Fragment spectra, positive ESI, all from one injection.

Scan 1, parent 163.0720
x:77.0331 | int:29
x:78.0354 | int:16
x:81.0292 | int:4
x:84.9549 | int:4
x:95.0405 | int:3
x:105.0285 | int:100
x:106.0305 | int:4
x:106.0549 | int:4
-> Best ion formula, uncertain: C8H12NaO2+. May be an in-source fragment. Some main peaks are unassigned, so the spectrum may be mixed. Observed at 412 s.

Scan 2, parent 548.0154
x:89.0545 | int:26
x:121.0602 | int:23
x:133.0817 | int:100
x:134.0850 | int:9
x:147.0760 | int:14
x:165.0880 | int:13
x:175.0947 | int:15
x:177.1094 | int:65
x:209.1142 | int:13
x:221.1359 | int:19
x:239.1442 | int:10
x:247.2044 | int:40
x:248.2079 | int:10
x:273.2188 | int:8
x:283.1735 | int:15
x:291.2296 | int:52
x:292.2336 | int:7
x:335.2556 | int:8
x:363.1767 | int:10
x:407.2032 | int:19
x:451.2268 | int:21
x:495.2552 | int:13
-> Low-mass fragments fit 147.0760 C5H11N2O3+. No confident formula. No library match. Observed at 413 s.

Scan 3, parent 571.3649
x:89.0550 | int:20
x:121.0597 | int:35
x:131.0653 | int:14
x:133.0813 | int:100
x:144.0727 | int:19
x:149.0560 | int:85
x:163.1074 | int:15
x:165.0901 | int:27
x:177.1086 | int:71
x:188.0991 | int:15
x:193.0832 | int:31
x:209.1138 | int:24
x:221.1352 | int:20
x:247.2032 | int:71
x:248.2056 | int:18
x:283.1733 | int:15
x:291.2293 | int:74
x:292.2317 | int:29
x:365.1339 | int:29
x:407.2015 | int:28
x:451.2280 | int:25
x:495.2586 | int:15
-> Low-mass fragments fit 163.1074 C6H15N2O3+. No confident formula. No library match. Observed at 422 s.

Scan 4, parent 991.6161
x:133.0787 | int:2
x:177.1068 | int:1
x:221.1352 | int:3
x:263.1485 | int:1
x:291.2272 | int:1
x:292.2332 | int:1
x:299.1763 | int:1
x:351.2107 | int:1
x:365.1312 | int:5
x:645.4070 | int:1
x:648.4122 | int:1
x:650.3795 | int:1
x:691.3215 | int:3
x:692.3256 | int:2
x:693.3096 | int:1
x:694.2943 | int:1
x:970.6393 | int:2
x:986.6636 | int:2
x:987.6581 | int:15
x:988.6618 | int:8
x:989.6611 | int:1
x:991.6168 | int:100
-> Best ion formula, uncertain: C49H92NaO18+. This ion alone may not settle the call. Observed at 425 s.

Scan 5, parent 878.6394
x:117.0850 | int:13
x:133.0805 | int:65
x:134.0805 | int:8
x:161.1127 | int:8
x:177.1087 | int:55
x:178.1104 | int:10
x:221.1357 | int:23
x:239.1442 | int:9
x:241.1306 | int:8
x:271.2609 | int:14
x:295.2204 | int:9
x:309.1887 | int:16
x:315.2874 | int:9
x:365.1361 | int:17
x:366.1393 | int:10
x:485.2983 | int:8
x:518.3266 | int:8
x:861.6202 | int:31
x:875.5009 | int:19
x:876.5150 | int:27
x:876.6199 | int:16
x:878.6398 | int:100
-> Best ion formula, uncertain: C43H92NO16+. Some main peaks are unassigned, so the spectrum may be mixed. Observed at 431 s.

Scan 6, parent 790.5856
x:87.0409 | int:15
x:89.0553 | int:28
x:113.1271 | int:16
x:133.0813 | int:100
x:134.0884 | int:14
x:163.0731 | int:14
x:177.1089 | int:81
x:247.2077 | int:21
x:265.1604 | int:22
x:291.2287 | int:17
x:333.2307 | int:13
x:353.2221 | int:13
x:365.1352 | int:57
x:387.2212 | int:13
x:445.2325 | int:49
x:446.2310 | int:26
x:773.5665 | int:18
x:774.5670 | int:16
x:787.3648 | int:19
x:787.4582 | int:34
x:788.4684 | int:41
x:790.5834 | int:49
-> Best ion formula, uncertain: C39H84NO14+. This scan alone may not settle the call. Some main peaks are unassigned, so the spectrum may be mixed. Observed at 431 s.

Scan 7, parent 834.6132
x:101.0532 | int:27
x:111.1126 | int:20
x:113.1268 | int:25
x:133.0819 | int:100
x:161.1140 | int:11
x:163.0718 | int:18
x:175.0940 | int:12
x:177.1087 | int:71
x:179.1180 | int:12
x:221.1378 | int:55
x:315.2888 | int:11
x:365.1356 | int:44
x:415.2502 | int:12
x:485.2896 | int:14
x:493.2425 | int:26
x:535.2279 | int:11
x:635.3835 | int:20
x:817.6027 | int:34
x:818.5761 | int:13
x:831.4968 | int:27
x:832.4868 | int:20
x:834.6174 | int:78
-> Best ion formula, uncertain: C41H88NO15+. This scan alone may not settle the call. Some main peaks are unassigned, so the spectrum may be mixed. Observed at 432 s.

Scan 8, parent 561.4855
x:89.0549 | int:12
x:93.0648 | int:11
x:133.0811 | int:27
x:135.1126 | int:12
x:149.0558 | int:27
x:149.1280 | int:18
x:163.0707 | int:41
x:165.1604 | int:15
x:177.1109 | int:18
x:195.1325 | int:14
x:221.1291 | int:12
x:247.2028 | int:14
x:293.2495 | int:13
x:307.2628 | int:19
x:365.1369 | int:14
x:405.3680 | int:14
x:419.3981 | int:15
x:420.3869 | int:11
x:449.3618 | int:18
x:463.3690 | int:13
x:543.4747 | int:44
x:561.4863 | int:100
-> Best ion formula, uncertain: C36H65O4+. Observed at 432 s.

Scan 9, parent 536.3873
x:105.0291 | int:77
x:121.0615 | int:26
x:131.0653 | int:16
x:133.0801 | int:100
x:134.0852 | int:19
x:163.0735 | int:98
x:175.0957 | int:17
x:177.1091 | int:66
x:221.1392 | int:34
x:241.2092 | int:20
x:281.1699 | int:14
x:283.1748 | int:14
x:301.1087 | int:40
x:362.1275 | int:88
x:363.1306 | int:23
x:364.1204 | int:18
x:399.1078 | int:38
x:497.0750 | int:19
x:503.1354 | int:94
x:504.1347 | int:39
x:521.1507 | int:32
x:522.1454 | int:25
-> No confident formula. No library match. Observed at 433 s.

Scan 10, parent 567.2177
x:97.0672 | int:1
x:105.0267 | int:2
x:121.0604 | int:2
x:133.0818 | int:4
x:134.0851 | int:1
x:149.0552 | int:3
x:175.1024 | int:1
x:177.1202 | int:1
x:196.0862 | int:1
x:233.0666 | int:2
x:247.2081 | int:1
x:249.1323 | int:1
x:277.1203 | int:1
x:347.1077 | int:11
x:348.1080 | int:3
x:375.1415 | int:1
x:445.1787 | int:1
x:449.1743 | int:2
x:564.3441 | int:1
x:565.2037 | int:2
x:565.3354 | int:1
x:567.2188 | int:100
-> Best ion formula, uncertain: C29H36NaO10+. This scan alone may not settle the call. Observed at 435 s.

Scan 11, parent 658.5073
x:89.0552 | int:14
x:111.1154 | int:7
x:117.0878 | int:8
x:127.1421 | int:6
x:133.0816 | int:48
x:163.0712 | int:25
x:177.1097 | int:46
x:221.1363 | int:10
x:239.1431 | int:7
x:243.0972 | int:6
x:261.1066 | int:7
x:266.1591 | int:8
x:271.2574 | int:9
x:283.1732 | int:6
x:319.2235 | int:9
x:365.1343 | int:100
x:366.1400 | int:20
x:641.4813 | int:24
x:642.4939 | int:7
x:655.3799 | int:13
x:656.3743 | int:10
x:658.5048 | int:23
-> Composition C33H72NO11+; not identified further. This scan alone may not settle the call. Some main peaks are unassigned, so the spectrum may be mixed. Observed at 435 s.

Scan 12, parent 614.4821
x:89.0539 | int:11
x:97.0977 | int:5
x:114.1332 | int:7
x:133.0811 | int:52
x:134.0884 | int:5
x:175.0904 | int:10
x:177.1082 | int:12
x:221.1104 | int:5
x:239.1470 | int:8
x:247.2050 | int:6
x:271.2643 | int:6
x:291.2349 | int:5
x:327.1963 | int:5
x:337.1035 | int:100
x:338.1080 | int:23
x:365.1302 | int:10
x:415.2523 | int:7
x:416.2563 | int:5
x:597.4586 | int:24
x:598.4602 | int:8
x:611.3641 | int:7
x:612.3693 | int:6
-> Best ion formula, uncertain: C31H68NO10+. Observed at 437 s.

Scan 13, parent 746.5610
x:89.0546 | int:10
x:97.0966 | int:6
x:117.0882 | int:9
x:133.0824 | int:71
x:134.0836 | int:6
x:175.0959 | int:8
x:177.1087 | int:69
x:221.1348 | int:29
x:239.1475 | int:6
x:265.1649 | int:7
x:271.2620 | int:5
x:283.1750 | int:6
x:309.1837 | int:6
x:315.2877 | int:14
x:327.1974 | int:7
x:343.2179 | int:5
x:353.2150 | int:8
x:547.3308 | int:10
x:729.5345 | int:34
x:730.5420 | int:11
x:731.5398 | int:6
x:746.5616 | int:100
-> Best ion formula, uncertain: C37H80NO13+. This scan alone may not settle the call. Some main peaks are unassigned, so the spectrum may be mixed. Observed at 437 s.

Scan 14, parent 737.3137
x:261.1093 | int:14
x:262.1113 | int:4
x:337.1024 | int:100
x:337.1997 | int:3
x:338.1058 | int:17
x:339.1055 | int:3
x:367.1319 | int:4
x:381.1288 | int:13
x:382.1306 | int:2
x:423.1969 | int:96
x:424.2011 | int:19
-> No confident formula. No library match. Observed at 439 s.

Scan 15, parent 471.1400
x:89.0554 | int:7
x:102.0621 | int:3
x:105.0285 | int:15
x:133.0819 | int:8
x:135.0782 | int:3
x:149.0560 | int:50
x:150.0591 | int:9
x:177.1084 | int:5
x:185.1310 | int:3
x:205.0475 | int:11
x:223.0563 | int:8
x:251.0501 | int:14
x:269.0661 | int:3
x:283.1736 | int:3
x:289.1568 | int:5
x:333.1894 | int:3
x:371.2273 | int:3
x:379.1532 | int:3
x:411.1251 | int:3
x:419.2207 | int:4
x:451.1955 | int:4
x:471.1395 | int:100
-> Best ion formula, uncertain: C23H28KO8+. This scan alone may not settle the call. Observed at 440 s.

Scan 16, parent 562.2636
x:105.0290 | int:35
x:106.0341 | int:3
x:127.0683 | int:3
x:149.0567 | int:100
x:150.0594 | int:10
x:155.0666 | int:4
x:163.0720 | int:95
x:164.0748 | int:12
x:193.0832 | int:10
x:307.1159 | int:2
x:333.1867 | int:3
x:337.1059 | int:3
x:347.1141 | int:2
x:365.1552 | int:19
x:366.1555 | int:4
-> Best ion formula, uncertain: C29H40NO10+. This ion alone may not settle the call. Some main peaks are unassigned, so the spectrum may be mixed. Observed at 440 s.

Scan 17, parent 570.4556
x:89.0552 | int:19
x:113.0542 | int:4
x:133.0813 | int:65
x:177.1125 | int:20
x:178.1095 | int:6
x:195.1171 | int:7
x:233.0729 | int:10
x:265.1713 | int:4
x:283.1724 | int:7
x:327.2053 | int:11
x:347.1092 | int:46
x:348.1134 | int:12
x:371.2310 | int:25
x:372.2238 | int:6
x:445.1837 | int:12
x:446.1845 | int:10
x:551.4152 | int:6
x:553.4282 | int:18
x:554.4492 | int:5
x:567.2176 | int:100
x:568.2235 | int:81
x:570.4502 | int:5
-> Composition C29H64NO9+; not identified further. This scan alone may not settle the call. Some main peaks are unassigned, so the spectrum may be mixed. Observed at 442 s.

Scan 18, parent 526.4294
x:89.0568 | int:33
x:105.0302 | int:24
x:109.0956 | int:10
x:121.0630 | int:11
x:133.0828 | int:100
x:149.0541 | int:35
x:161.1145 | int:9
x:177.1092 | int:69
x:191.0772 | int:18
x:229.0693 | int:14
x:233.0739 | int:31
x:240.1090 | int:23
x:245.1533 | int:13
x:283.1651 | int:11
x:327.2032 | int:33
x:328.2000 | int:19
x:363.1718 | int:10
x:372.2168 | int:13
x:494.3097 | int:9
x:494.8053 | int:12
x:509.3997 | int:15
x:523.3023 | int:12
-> Composition C27H60NO8+; not identified further. This scan alone may not settle the call. Some main peaks are unassigned, so the spectrum may be mixed. Observed at 442 s.

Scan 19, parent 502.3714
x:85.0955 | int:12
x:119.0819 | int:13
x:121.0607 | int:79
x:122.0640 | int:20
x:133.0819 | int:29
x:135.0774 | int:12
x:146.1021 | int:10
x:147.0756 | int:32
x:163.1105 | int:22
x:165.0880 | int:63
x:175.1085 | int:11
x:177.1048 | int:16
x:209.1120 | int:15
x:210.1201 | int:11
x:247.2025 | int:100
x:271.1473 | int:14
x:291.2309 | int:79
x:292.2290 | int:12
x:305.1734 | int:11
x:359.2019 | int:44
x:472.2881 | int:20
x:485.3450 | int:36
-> Best ion formula, uncertain: C27H52NO7+. This scan alone may not settle the call. Some main peaks are unassigned, so the spectrum may be mixed. Observed at 442 s.

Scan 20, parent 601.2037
x:89.0554 | int:1
x:105.0311 | int:2 | annotation:C5H6NaO+
x:133.0813 | int:1
x:135.1131 | int:1
x:149.0544 | int:1
x:150.0606 | int:1
x:163.0715 | int:2 | annotation:C8H12NaO2+
x:233.0752 | int:14
x:234.0822 | int:2
x:261.1081 | int:5 | annotation:C13H18NaO4+
x:262.1160 | int:2 | annotation:C13H19NaO4+•
x:337.1017 | int:1
x:365.1324 | int:9 | annotation:C29H17+
x:366.1436 | int:1
x:381.0276 | int:1
x:381.0953 | int:12
x:382.0980 | int:2
x:383.0941 | int:1
x:417.2167 | int:1 | annotation:C29H30NaO+
x:479.1655 | int:4 | annotation:C25H28NaO8+
x:480.1627 | int:1
x:601.2022 | int:100 | annotation:C32H34NaO10+ (precursor)
-> Best ion formula, uncertain: C32H34NaO10+. This ion alone may not settle the call. Confidence 0.51. Observed at 445 s.

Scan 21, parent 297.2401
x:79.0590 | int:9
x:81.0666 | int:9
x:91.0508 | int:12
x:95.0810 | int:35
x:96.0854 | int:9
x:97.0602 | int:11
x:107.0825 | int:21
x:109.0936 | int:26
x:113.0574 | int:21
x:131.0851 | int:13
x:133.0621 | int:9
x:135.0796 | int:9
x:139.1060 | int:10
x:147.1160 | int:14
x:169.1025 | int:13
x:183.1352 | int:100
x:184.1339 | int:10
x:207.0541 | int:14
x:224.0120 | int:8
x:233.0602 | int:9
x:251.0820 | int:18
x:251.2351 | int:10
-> Composition C18H33O3+; not identified further. This scan alone may not settle the call. Some main peaks are unassigned, so the spectrum may be mixed. Observed at 445 s.

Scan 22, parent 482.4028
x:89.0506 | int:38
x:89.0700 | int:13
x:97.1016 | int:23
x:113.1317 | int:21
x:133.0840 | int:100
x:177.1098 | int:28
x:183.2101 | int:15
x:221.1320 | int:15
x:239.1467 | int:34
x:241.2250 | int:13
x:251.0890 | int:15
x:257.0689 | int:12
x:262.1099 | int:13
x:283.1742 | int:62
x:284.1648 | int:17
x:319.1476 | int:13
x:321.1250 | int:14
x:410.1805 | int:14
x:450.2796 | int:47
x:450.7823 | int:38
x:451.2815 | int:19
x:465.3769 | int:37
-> Composition C25H56NO7+; not identified further. This scan alone may not settle the call. Some main peaks are unassigned, so the spectrum may be mixed. Observed at 445 s.

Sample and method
Source: Homo sapiens
MS platform: maXis
Study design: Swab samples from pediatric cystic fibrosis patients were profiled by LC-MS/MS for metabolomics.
Clinical group: pediatric cystic fibrosis
Method: maXis LC-MS/MS
Data set: Pediatric CF samples
Accession: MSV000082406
